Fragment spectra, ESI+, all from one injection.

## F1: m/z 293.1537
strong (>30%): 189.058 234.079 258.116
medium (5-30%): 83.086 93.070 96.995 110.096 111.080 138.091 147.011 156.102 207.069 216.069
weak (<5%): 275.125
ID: Tentative composition C12H25N2O4S+. Observed at 6.7 min.
Assigned peaks: 83.086 = C6H11+ | 93.070 = C7H9+ | 96.995 = CH5O3S+ | 110.096 = C7H12N+ | 111.080 = C7H11O+ | 138.091 = C8H12NO+ | 147.011 = C5H7O3S+ | 156.102 = C8H14NO2+ | 189.058 = C8H13O3S+ | 207.069 = C8H15O4S+ loss of C4H10N2 | 216.069 = C9H14NO3S+ loss of C3H11NO | 234.079 = C9H16NO4S+ loss of C3H9N | 258.116 = C12H20NO3S+ loss of H2O + NH3

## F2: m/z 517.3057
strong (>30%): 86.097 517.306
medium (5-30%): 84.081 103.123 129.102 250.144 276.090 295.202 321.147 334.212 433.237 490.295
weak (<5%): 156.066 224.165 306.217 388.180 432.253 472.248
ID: Mass differences fit HCN to 490.295. By mass alone: 103.123 C5H15N2+, 86.097 C5H12N+, 84.081 C5H10N+. Often a marker: 86.097 (leucine or isoleucine immonium); isomers are possible. Observed at 6.7 min.

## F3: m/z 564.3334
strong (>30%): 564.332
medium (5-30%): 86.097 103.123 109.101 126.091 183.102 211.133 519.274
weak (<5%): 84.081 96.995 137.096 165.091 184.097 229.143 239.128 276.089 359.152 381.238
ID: Formula candidates: C35H42N5O2+ (score 0.08, explains 96%). Mass differences fit C2H7N to 519.274. By mass alone: 109.101 C8H13+, 103.123 C5H15N2+, 86.097 C5H12N+, 84.081 C5H10N+. Often a marker: 86.097 (leucine or isoleucine immonium), 84.081 (lysine or pipecolate immonium); isomers are possible. Observed at 6.8 min.

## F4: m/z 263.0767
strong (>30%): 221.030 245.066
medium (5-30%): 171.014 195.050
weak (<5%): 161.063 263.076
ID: Formula candidates: C10H15O8+ (score 0.82, explains 95%); C11H11N4O4+ (score 0.17, explains 95%). The first would be C10H14O8 as [M+H]+. Assuming C10H15O8+: assigned ions: 245.066 C10H13O7+, 221.030 C7H9O8+, 195.050 C6H11O7+, 171.014 C3H7O8+. Mass differences fit H2O to 245.066, C3H6 to 221.030. Observed at 6.7 min.

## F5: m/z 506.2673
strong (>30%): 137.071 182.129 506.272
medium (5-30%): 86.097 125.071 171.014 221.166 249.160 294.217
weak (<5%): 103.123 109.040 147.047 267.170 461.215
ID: By mass alone: 103.123 C5H15N2+, 86.097 C5H12N+. Observed at 6.8 min.

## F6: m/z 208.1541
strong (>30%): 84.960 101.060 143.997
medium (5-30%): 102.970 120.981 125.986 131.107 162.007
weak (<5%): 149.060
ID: C9H22NO4+; most likely C9H18O4 as [M+NH4]+. No structure assigned. Much of the strong signal is not assigned to this ion. Observed at 6.8 min.

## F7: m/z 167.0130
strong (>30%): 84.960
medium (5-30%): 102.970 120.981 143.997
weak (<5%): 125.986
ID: Reads as inorganic or metal-containing ion. Observed at 6.9 min.

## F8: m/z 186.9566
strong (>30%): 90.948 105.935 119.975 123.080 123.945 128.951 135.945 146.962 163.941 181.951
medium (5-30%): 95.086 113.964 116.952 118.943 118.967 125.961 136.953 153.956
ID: Reads as inorganic or metal-containing ion. Observed at 6.7 min.

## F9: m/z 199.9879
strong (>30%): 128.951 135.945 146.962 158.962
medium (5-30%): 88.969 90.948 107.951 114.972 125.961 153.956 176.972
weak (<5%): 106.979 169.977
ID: Reads as inorganic or metal-containing ion. Observed at 6.7 min.

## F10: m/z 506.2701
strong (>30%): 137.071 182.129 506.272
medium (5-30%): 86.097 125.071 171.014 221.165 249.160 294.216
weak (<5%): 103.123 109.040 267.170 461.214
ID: By mass alone: 103.123 C5H15N2+, 86.097 C5H12N+. Observed at 6.8 min.

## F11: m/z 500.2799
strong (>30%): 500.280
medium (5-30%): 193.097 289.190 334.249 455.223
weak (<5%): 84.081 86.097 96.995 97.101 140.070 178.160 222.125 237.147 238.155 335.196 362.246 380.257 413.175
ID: Mass differences fit C2H7N to 455.223. By mass alone: 97.101 C7H13+, 86.097 C5H12N+, 84.081 C5H10N+. Often a marker: 86.097 (leucine or isoleucine immonium), 84.081 (lysine or pipecolate immonium); isomers are possible. Observed at 6.8 min.

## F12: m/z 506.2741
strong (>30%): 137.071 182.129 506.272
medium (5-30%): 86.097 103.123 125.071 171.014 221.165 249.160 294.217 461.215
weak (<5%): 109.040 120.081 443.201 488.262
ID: Tentative composition C27H40NO8+. This spectrum alone may not be enough to confirm it. Observed at 6.7 min.

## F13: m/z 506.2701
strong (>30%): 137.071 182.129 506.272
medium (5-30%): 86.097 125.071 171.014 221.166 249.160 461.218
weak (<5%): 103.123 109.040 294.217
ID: Formula candidates: C22H40N3O10+ (score 0.08, explains 94%). By mass alone: 103.123 C5H15N2+, 86.097 C5H12N+. Observed at 6.7 min.

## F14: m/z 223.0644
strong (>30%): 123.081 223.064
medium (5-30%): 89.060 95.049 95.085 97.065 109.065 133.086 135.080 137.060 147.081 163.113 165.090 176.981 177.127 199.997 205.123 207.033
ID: By mass alone: 89.060 C4H9O2+. Often a marker: 89.060 (polyethylene glycol unit); isomers are possible. Observed at 6.7 min.

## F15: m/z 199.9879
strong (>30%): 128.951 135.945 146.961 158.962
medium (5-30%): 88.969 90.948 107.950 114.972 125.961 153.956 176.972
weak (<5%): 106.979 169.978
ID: Reads as inorganic or metal-containing ion. Observed at 6.8 min.

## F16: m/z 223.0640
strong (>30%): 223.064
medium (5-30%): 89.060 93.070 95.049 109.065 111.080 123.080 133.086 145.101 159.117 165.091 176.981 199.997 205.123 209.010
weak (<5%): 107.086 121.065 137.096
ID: By mass alone: 107.086 C8H11+, 89.060 C4H9O2+. Often a marker: 89.060 (polyethylene glycol unit); isomers are possible. Observed at 6.7 min.

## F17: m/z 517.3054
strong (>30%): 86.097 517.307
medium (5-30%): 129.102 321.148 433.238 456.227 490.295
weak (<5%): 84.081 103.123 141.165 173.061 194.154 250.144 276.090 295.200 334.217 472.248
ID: Formula candidates: C32H41N2O4+ (score 0.11, explains 100%). Mass differences fit HCN to 490.295. By mass alone: 103.123 C5H15N2+, 86.097 C5H12N+, 84.081 C5H10N+. Often a marker: 86.097 (leucine or isoleucine immonium); isomers are possible. Observed at 6.8 min.

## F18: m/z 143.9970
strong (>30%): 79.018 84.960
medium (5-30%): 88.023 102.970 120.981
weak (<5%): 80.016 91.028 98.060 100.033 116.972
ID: Likely calcium adduct ion: CaC3H6NO3+. Observed at 6.7 min.

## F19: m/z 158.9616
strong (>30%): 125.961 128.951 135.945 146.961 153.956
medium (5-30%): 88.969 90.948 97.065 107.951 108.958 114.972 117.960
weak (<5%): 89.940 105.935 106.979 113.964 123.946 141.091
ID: Reads as inorganic or metal-containing ion. Observed at 6.9 min.

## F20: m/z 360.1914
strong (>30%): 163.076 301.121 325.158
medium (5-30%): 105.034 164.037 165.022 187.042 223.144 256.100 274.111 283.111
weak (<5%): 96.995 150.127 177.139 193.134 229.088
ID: Formula candidates: C19H26N3O4+ (score 0.33, explains 87%); C17H31NO5P+ (score 0.21, explains 92%). Observed at 6.8 min.

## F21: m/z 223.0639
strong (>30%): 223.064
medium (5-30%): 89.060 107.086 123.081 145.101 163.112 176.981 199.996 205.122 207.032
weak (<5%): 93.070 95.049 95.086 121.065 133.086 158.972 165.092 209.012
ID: By mass alone: 107.086 C8H11+, 95.086 C7H11+, 89.060 C4H9O2+. Often a marker: 89.060 (polyethylene glycol unit); isomers are possible. Observed at 6.8 min.

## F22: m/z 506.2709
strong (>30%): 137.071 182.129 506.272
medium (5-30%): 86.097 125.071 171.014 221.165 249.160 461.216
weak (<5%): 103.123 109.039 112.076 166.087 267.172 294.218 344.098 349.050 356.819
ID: Mass differences fit C2H7N to 461.216. By mass alone: 86.097 C5H12N+. Observed at 6.7 min.

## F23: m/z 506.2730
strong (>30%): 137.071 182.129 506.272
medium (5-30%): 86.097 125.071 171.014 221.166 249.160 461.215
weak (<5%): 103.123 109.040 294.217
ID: Mass differences fit C2H7N to 461.215. By mass alone: 103.123 C5H15N2+, 86.097 C5H12N+. Observed at 6.8 min.

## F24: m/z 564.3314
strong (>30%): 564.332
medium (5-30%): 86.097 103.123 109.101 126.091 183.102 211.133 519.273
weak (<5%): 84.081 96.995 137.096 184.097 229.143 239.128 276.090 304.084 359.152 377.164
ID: Mass differences fit C2H7N to 519.273. By mass alone: 109.101 C8H13+, 103.123 C5H15N2+, 86.097 C5H12N+, 84.081 C5H10N+. Often a marker: 86.097 (leucine or isoleucine immonium), 84.081 (lysine or pipecolate immonium); isomers are possible. Observed at 6.8 min.

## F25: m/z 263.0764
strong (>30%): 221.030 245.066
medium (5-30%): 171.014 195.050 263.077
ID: Formula candidates: C10H15O8+ (score 0.84, explains 95%); C11H11N4O4+ (score 0.15, explains 95%). The first would be C10H14O8 as [M+H]+. Assuming C10H15O8+: fragments: 245.066 C10H13O7+, 221.030 C7H9O8+, 195.050 C6H11O7+, 171.014 C3H7O8+. Mass differences fit H2O to 245.066, C3H6 to 221.030. Observed at 6.8 min.

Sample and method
Sample: a blank or control run
